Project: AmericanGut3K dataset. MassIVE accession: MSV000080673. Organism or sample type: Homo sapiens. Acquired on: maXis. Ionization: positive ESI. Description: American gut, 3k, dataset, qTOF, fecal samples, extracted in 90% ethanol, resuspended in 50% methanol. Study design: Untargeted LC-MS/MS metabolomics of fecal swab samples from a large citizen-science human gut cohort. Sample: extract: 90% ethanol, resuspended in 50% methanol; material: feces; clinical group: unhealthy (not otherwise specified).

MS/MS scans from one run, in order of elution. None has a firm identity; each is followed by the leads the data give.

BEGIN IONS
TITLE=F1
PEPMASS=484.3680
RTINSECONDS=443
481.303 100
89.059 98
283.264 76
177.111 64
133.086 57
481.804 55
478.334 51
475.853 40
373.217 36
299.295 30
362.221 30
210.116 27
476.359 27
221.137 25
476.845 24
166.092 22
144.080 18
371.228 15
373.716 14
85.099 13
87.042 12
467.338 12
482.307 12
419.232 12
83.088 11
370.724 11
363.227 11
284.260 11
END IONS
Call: Small ions: 133.086 C6H13O3+, 89.059 C4H9O2+. Possible markers: 133.086 (polyethylene glycol unit), 89.059 (polyethylene glycol unit).

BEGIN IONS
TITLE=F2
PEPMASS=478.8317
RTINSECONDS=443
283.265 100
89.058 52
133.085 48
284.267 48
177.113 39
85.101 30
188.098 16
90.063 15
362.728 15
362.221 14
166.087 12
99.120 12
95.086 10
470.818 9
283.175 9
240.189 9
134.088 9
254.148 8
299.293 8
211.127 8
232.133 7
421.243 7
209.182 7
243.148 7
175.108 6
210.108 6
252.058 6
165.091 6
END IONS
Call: Small ions: 166.087 C9H12NO2+, 165.091 C10H13O2+, 95.086 C7H11+, 85.101 C6H13+.

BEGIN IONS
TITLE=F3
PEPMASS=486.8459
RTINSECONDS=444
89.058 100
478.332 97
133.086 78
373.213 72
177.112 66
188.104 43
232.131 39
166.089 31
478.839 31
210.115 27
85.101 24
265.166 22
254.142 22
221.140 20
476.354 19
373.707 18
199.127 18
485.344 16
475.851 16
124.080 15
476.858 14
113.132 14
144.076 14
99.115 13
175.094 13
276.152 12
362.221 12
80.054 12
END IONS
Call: Small ions: 144.076 C5H10N3O2+, 133.086 C6H13O3+, 113.132 C8H17+, 85.101 C6H13+. Possible markers: 133.086 (polyethylene glycol unit).

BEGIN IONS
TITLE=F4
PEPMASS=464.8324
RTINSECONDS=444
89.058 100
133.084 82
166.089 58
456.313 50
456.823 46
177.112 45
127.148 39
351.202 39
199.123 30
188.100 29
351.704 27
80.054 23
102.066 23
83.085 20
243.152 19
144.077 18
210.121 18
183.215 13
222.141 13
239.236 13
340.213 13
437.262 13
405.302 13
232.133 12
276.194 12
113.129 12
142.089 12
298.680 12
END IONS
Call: Small ions: 127.148 C9H19+, 83.085 C6H11+.

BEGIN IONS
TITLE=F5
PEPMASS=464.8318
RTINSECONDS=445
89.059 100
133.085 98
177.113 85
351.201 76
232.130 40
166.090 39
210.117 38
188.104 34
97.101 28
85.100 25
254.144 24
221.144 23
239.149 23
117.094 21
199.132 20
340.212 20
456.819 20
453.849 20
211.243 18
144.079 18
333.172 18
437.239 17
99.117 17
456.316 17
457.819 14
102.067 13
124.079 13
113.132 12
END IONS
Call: Small ions: 113.132 C8H17+, 99.117 C7H15+, 97.101 C7H13+, 89.059 C4H9O2+. Possible markers: 89.059 (polyethylene glycol unit).

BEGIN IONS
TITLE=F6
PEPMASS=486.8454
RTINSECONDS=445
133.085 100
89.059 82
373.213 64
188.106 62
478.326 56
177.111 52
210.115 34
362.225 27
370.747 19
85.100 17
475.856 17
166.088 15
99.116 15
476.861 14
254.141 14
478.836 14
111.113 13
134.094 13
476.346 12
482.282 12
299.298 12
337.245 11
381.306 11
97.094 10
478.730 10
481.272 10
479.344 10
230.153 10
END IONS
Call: Small ions: 99.116 C7H15+, 89.059 C4H9O2+. Possible markers: 89.059 (polyethylene glycol unit).

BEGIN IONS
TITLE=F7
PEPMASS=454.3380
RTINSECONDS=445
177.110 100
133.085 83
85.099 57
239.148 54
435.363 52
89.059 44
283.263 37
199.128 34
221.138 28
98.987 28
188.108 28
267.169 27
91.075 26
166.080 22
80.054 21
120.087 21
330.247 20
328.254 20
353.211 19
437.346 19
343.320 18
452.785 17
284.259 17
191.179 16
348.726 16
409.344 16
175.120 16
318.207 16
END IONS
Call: Small ions: 91.075 C4H11O2+, 89.059 C4H9O2+. Possible markers: 89.059 (polyethylene glycol unit).

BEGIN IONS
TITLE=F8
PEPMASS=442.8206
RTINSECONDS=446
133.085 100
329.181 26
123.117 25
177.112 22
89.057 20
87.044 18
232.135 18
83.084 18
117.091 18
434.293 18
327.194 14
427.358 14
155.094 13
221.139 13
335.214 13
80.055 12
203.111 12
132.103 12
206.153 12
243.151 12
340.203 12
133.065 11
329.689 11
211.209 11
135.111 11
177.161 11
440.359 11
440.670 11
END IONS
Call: Small ions: 135.111 C5H15N2O2+, 132.103 C6H14NO2+, 123.117 C9H15+, 87.044 C4H7O2+.

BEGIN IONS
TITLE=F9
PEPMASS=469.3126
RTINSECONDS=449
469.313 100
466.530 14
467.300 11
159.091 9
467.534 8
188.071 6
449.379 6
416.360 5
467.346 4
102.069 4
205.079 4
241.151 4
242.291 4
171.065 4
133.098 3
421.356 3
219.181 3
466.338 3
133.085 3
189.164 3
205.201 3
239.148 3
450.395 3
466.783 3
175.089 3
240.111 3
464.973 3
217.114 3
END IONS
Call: Best ion formula, uncertain: C26H45O7+. A better scan would help confirm this.

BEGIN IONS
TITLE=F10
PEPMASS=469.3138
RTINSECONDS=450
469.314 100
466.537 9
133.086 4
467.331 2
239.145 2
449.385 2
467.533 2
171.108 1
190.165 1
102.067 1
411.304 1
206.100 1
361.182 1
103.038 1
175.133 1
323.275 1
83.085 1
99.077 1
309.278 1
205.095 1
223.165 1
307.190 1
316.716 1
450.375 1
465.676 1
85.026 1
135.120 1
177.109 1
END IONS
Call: Best ion formula, uncertain: C26H45O7+. A better scan would help confirm this.

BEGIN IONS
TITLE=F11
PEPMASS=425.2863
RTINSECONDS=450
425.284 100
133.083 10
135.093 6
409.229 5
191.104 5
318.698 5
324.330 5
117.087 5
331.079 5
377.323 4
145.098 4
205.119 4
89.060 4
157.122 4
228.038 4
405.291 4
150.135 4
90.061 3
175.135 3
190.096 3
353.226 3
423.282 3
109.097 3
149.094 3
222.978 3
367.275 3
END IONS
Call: Best ion formula, uncertain: C22H42NaO6+.

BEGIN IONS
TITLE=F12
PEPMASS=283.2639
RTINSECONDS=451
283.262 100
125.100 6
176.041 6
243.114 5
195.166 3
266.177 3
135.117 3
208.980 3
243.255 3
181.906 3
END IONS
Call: Best ion formula, uncertain: C18H35O2+. A better scan would help confirm this.

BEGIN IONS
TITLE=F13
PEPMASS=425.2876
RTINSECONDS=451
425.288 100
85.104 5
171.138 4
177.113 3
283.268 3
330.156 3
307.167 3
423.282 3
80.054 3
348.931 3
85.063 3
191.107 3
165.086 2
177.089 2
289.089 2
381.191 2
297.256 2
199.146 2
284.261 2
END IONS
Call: Best ion formula, uncertain: C22H42NaO6+. A better scan would help confirm this.

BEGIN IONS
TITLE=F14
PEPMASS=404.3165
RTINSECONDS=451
166.086 100 C9H12NO2+
283.265 56
120.080 38 C8H10N+
284.264 16
404.318 15 C25H42NO3+ (precursor)
167.093 9
121.082 9
103.058 8
125.131 6 C9H17+
125.051 4
184.078 4
165.080 4
245.218 4
171.139 3
358.311 3
219.211 3
149.064 3
273.261 3
285.264 3
390.413 3
251.275 2
END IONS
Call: Tentatively Phe-C16:0, CCCCCCCCCCCCCCCC(=O)NC(Cc1ccccc1)C(=O)O or a related isomer (C25H41NO3, [M+H]+). A better scan would help confirm this.
Ranked candidates for C25H41NO3 [M+H]+: Phe-C16:0, CCCCCCCCCCCCCCCC(=O)NC(Cc1ccccc1)C(=O)O 0.39; none of these 0.61

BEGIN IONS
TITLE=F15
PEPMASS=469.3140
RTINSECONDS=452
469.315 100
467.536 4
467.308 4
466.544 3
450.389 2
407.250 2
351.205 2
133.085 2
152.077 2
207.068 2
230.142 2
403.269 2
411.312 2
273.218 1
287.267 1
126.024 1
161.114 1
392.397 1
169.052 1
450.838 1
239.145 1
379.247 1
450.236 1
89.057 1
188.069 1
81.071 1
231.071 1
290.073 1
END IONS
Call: Best ion formula, uncertain: C26H45O7+. A better scan would help confirm this.
